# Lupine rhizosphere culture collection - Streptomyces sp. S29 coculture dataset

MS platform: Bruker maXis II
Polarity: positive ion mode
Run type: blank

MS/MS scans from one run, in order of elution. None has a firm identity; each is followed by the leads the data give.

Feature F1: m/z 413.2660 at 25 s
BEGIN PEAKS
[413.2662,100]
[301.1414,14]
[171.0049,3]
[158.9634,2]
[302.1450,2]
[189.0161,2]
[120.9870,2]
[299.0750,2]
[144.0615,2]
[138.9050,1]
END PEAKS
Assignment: No confident formula. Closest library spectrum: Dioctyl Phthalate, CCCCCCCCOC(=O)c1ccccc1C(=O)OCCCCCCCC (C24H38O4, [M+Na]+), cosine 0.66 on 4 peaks; too weak to name it.

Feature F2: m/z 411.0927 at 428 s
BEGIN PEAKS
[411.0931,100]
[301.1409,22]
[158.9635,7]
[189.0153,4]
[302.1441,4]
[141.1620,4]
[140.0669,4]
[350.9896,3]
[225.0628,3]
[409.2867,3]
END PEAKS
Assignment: No confident formula. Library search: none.

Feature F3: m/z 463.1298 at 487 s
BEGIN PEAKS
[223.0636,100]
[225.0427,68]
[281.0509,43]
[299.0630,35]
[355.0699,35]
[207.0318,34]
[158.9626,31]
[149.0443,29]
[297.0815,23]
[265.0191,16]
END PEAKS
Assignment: No confident formula. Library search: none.
